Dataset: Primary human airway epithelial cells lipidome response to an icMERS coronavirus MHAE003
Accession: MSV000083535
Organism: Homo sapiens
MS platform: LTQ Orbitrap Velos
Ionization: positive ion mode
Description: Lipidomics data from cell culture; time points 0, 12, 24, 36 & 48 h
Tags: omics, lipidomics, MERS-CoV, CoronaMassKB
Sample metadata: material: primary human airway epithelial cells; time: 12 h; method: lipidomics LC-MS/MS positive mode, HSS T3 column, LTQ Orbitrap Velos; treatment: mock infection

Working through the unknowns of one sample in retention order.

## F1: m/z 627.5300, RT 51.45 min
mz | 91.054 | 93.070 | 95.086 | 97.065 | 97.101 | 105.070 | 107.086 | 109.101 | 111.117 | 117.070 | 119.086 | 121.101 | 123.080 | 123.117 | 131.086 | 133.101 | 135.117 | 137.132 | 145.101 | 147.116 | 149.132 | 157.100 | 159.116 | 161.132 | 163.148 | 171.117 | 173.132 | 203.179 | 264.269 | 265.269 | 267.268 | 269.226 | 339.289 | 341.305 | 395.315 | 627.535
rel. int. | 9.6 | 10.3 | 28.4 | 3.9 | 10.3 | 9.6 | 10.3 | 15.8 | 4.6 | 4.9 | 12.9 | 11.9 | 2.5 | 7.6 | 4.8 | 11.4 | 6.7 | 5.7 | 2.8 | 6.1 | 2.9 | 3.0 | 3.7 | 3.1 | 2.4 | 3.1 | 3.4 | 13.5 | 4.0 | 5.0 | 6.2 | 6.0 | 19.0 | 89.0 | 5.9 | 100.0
Likely formula C41H72O5 ([M+H-H2O]+, ion C41H71O4+).
Fragment ions: 91.054 = C7H7+; 93.070 = C7H9+; 95.086 = C7H11+; 97.065 = C6H9O+; 97.101 = C7H13+; 105.070 = C8H9+; 107.086 = C8H11+; 109.101 = C8H13+; 111.117 = C8H15+; 117.070 = C9H9+; 119.086 = C9H11+; 121.101 = C9H13+; 123.117 = C9H15+; 131.086 = C10H11+; 133.101 = C10H13+; 135.117 = C10H15+; 137.132 = C10H17+; 147.116 = C11H15+; 159.116 = C12H15+; 203.179 = C15H23+; 267.268 = C18H35O+; 269.226 = C20H29+; 339.289 = C21H39O3+; 341.305 = C21H41O3+; 395.315 = C24H43O4+; 627.535 = precursor

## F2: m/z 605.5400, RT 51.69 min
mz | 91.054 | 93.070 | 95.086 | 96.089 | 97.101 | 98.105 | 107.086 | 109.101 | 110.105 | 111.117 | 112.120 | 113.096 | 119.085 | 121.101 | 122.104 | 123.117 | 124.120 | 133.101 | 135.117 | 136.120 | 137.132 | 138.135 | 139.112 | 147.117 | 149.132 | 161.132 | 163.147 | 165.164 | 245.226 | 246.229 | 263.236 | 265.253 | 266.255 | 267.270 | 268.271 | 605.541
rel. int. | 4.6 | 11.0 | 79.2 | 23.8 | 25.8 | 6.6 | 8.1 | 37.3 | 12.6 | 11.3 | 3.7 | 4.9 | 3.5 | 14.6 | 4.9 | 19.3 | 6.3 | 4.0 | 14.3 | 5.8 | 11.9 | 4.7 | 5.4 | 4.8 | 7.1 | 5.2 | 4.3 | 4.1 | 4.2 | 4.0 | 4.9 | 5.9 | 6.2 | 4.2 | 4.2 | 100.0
By mass alone: 165.164 C12H21+, 161.132 C12H17+, 149.132 C11H17+, 147.117 C11H15+, 137.132 C10H17+, 135.117 C10H15+, 133.101 C10H13+, 123.117 C9H15+, 121.101 C9H13+, 111.117 C8H15+, 109.101 C8H13+, 107.086 C8H11+, 97.101 C7H13+, 95.086 C7H11+, 93.070 C7H9+, 91.054 C7H7+. Tentative formulas, best first: C39H74O2P+ (score 0.78, explains 75%); C41H69N2O+ (score 0.17, explains 75%). Top candidate: [M+H]+ of C39H73O2P. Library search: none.

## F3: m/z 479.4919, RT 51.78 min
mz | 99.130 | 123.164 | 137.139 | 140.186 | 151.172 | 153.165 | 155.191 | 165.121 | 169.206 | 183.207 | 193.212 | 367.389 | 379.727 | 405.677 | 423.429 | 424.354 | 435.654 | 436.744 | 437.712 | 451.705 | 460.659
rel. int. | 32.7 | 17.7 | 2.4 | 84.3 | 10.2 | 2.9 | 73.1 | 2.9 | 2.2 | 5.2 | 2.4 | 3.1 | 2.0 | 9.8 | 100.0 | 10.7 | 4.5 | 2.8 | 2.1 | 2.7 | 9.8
Composition C31H63N2O+; not identified further. This scan alone may not settle the call.

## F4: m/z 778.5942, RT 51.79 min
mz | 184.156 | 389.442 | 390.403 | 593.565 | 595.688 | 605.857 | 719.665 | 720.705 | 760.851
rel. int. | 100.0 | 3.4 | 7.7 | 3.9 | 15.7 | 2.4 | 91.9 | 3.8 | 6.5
Ion formula probably C42H85NO9P+. This scan alone may not settle the call. Much of the strong signal is not assigned to this ion.

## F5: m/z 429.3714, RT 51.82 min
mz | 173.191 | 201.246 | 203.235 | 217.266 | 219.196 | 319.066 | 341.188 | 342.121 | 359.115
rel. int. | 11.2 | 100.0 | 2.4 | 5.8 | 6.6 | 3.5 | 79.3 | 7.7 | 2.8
Likely siloxane background ion. This scan alone may not settle the call.

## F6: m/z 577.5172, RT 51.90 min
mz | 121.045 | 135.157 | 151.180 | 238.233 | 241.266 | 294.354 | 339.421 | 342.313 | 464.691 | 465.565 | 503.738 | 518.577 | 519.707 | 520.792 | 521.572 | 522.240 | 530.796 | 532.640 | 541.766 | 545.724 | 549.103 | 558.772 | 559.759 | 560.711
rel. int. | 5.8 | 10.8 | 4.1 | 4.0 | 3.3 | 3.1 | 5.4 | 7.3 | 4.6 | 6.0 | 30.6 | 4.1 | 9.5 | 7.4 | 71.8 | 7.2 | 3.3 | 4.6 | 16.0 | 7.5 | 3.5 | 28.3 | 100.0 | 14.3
Composition C37H69O4+; not identified further. This scan alone may not settle the call.

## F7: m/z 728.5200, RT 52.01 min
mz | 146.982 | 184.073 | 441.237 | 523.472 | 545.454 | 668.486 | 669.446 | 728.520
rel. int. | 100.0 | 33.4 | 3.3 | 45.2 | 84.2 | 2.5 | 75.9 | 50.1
Likely formula C38H76NO8P ([M+Na]+, ion C38H76NNaO8P+). Likely class: Glycerophospholipids.
Fragment ions: 146.982 = C2H5NaO4P+; 669.446 = C35H67NaO8P+ loss of C3H9N; 728.520 = precursor

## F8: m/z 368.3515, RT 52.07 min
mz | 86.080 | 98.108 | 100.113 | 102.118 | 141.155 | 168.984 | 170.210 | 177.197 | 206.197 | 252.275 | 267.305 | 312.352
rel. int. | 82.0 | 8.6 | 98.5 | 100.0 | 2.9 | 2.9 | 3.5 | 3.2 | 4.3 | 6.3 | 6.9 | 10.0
Ion formula probably C23H46NO2+. Much of the strong signal is not assigned to this ion.

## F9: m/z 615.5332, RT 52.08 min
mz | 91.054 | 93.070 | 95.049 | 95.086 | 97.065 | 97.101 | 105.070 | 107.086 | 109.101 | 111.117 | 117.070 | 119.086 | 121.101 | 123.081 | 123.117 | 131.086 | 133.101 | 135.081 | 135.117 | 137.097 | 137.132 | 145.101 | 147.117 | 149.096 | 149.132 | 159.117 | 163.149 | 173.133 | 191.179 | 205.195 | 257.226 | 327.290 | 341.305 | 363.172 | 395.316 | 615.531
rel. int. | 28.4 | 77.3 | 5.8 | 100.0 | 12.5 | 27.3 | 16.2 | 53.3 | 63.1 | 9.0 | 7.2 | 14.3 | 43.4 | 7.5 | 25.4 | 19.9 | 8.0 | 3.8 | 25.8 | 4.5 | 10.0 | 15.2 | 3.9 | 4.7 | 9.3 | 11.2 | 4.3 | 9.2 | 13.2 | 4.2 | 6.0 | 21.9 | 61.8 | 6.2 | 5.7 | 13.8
Ion formula probably C40H71O4+. Likely class: Glycerolipids.
Fragment ions: 91.054 = C7H7+; 93.070 = C7H9+; 95.049 = C6H7O+; 95.086 = C7H11+; 97.065 = C6H9O+; 97.101 = C7H13+; 105.070 = C8H9+; 107.086 = C8H11+; 109.101 = C8H13+; 111.117 = C8H15+; 117.070 = C9H9+; 119.086 = C9H11+; 121.101 = C9H13+; 123.081 = C8H11O+; 123.117 = C9H15+; 131.086 = C10H11+; 133.101 = C10H13+; 135.117 = C10H15+; 137.097 = C9H13O+; 137.132 = C10H17+; 145.101 = C11H13+; 149.096 = C10H13O+; 149.132 = C11H17+; 159.117 = C12H15+; 163.149 = C12H19+; 173.133 = C13H17+; 191.179 = C14H23+; 205.195 = C15H25+; 257.226 = C19H29+; 327.290 = C20H39O3+; 341.305 = C21H41O3+; 395.316 = C24H43O4+; 615.531 = precursor

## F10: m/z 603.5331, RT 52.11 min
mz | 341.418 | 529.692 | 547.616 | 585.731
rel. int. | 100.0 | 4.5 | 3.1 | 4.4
Ion formula probably C39H71O4+. This scan alone may not settle the call. Much of the strong signal is not assigned to this ion.

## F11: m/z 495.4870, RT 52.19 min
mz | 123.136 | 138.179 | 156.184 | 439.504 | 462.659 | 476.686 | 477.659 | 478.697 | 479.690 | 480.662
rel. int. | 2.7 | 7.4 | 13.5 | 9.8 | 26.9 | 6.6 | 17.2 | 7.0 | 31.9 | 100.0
Composition C31H63N2O2+; not identified further. This scan alone may not settle the call. Much of the strong signal is not assigned to this ion.

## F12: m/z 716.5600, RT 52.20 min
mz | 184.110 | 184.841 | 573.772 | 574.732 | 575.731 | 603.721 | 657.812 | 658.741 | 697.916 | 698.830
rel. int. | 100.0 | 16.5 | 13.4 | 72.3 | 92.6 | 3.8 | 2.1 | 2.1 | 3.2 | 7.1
Ion formula probably C40H79NO7P+. This scan alone may not settle the call. Much of the strong signal is not assigned to this ion.

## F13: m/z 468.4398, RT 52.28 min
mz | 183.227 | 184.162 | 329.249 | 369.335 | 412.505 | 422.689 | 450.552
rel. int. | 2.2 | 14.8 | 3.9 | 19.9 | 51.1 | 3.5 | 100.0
Composition C29H58NO3+; not identified further. This scan alone may not settle the call. Much of the strong signal is not assigned to this ion.

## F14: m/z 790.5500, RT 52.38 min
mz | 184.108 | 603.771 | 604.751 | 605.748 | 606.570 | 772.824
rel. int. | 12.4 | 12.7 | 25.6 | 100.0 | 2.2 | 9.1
Ion formula probably C42H79NO10P+. The selected precursor is its M+2 isotope peak.

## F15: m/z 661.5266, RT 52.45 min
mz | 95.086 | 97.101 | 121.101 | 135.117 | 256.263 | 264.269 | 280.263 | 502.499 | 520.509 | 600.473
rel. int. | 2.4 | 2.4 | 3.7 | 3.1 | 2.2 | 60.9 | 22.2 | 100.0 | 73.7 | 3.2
Likely the lipid PE-Cer 34:1;O2 (C36H73N2O6P, [M+H]+).
Fragment ions: 264.269 = C18H34N+; 280.263 = C18H34NO+; 502.499 = C34H64NO+; 520.509 = C34H66NO2+

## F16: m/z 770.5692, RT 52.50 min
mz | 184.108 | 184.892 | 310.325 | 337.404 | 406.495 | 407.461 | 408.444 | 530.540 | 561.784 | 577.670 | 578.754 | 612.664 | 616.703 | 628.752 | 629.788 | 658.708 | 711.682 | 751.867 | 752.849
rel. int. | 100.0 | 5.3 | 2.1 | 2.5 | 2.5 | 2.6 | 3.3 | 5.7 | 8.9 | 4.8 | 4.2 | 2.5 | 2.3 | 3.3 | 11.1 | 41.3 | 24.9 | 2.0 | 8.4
Ion formula probably C43H81NO8P+.
